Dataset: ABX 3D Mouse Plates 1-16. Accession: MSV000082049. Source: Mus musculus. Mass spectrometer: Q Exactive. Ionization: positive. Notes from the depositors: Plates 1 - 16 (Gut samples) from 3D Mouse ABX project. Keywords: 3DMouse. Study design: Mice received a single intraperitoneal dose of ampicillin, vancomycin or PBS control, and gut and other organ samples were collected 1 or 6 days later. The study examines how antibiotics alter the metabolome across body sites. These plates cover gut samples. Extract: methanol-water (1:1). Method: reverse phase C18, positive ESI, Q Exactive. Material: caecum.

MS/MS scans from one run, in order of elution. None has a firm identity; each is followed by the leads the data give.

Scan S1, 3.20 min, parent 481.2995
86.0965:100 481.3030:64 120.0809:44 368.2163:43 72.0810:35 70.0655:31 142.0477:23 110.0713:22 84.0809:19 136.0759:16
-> By mass alone: 136.0759 C8H10NO+, 120.0809 C8H10N+, 110.0713 C5H8N3+, 86.0965 C5H12N+, 84.0809 C5H10N+, 72.0810 C4H10N+, 70.0655 C4H8N+. Possible markers: 136.0759 (tyrosine immonium), 120.0809 (phenylalanine immonium), 110.0713 (histidine immonium).

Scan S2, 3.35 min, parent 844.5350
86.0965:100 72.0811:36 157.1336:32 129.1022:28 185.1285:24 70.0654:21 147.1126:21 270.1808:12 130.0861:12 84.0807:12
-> By mass alone: 157.1336 C8H17N2O+, 147.1126 C6H15N2O2+, 130.0861 C6H12NO2+, 86.0965 C5H12N+, 84.0807 C5H10N+, 72.0811 C4H10N+, 70.0654 C4H8N+. Possible markers: 86.0965 (leucine or isoleucine immonium), 70.0654 (proline immonium).

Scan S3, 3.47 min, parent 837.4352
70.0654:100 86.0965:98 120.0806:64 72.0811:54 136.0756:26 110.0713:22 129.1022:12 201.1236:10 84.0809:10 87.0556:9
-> By mass alone: 136.0756 C8H10NO+, 120.0806 C8H10N+, 110.0713 C5H8N3+, 87.0556 C3H7N2O+, 86.0965 C5H12N+, 84.0809 C5H10N+, 72.0811 C4H10N+, 70.0654 C4H8N+. Possible markers: 136.0756 (tyrosine immonium), 120.0806 (phenylalanine immonium), 110.0713 (histidine immonium).

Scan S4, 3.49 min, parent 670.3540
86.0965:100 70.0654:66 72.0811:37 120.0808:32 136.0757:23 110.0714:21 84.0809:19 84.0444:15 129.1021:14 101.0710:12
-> Tentative formulas, best first: C32H52N3O12+, score 0.08. By mass alone: 136.0757 C8H10NO+, 120.0808 C8H10N+, 110.0714 C5H8N3+, 101.0710 C4H9N2O+, 86.0965 C5H12N+, 84.0809 C5H10N+, 84.0444 C4H6NO+, 72.0811 C4H10N+, 70.0654 C4H8N+. Possible markers: 136.0757 (tyrosine immonium), 120.0808 (phenylalanine immonium), 110.0714 (histidine immonium).

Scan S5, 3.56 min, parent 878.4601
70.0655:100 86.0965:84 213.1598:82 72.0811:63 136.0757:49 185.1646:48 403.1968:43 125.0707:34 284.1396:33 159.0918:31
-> By mass alone: 159.0918 C10H11N2+, 136.0757 C8H10NO+, 125.0707 C6H9N2O+, 86.0965 C5H12N+, 72.0811 C4H10N+, 70.0655 C4H8N+. Possible markers: 159.0918 (tryptophan immonium), 136.0757 (tyrosine immonium), 86.0965 (leucine or isoleucine immonium).

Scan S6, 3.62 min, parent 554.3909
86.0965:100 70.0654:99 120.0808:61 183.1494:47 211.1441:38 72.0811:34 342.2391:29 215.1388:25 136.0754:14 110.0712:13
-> Likely formula C28H51N5O6 ([M+H]+, ion C28H52N5O6+).
Fragment ions: m/z 70.0654 C4H8N+; m/z 72.0811 C4H10N+; m/z 86.0965 C5H12N+; m/z 110.0712 C5H8N3+; m/z 120.0808 C8H10N+; m/z 136.0754 C8H10NO+; m/z 183.1494 C10H19N2O+; m/z 211.1441 C11H19N2O2+; m/z 215.1388 C10H19N2O3+; m/z 342.2391 C17H32N3O4+

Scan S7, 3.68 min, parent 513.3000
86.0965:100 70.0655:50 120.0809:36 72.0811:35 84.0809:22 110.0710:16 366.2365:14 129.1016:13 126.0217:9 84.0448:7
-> Tentative composition C26H45N2O6S+. Another ion of the same compound would help confirm this.
Fragment ions: m/z 70.0655 C4H8N+; m/z 72.0811 C4H10N+; m/z 84.0448 C4H6NO+; m/z 84.0809 C5H10N+; m/z 86.0965 C5H12N+; m/z 120.0809 C8H10N+; m/z 126.0217 C2H8NO3S+; m/z 366.2365 C25H34S+•

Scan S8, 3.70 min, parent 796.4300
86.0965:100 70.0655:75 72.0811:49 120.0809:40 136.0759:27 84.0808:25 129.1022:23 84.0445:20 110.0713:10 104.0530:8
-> By mass alone: 136.0759 C8H10NO+, 120.0809 C8H10N+, 110.0713 C5H8N3+, 86.0965 C5H12N+, 84.0808 C5H10N+, 84.0445 C4H6NO+, 72.0811 C4H10N+, 70.0655 C4H8N+. Possible markers: 136.0759 (tyrosine immonium), 120.0809 (phenylalanine immonium), 86.0965 (leucine or isoleucine immonium).

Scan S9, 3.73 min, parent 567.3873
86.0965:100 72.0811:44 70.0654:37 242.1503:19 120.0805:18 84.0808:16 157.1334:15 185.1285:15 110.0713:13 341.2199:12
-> Tentative composition C28H51N6O6+. Another ion of the same compound would help confirm this.
Fragment ions: m/z 70.0654 C4H8N+; m/z 72.0811 C4H10N+; m/z 84.0808 C5H10N+; m/z 86.0965 C5H12N+; m/z 110.0713 C5H8N3+; m/z 120.0805 C8H10N+; m/z 157.1334 C8H17N2O+; m/z 185.1285 C9H17N2O2+; m/z 242.1503 C11H20N3O3+; m/z 341.2199 C18H31NO5+•

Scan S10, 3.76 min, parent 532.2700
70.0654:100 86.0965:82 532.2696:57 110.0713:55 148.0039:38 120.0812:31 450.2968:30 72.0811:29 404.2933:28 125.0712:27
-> Tentative formulas, best first: C24H42N3O8S+, score 0.18. By mass alone: 125.0712 C6H9N2O+, 120.0812 C8H10N+, 110.0713 C5H8N3+, 86.0965 C5H12N+, 72.0811 C4H10N+, 70.0654 C4H8N+. Possible markers: 120.0812 (phenylalanine immonium), 110.0713 (histidine immonium), 86.0965 (leucine or isoleucine immonium).

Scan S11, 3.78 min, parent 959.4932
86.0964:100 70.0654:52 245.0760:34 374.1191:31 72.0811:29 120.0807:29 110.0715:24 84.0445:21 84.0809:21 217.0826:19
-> By mass alone: 120.0807 C8H10N+, 110.0715 C5H8N3+, 86.0964 C5H12N+, 84.0809 C5H10N+, 84.0445 C4H6NO+, 72.0811 C4H10N+, 70.0654 C4H8N+. Possible markers: 120.0807 (phenylalanine immonium), 110.0715 (histidine immonium), 86.0964 (leucine or isoleucine immonium).

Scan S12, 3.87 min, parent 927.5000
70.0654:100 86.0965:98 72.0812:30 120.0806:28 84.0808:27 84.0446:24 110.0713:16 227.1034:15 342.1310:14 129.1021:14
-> By mass alone: 120.0806 C8H10N+, 110.0713 C5H8N3+, 86.0965 C5H12N+, 84.0808 C5H10N+, 84.0446 C4H6NO+, 72.0812 C4H10N+, 70.0654 C4H8N+. Possible markers: 120.0806 (phenylalanine immonium), 110.0713 (histidine immonium), 86.0965 (leucine or isoleucine immonium).

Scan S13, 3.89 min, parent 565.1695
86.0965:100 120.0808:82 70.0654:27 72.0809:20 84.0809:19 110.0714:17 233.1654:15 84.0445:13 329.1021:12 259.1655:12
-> By mass alone: 120.0808 C8H10N+, 110.0714 C5H8N3+, 86.0965 C5H12N+, 84.0809 C5H10N+, 84.0445 C4H6NO+, 72.0809 C4H10N+, 70.0654 C4H8N+. Possible markers: 120.0808 (phenylalanine immonium), 110.0714 (histidine immonium), 86.0965 (leucine or isoleucine immonium).

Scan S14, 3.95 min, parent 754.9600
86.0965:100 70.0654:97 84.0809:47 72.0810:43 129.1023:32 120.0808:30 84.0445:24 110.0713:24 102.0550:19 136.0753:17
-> By mass alone: 120.0808 C8H10N+, 110.0713 C5H8N3+, 102.0550 C4H8NO2+, 86.0965 C5H12N+, 84.0809 C5H10N+, 84.0445 C4H6NO+, 72.0810 C4H10N+, 70.0654 C4H8N+. Possible markers: 120.0808 (phenylalanine immonium), 110.0713 (histidine immonium), 86.0965 (leucine or isoleucine immonium).

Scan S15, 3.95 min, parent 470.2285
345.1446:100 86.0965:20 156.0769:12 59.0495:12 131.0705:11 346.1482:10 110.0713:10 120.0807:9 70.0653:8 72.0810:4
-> Tentative formulas, best first: C25H32N3O6+, score 0.52. Top candidate: [M+H]+ of C25H31N3O6. Under C25H32N3O6+: peaks explained: 345.1446 C18H21N2O5+, 156.0769 C6H10N3O2+, 131.0705 C6H11O3+, 120.0807 C8H10N+, 110.0713 C5H8N3+, 86.0965 C5H12N+, 72.0810 C4H10N+, 70.0653 C4H8N+, 59.0495 C3H7O+.
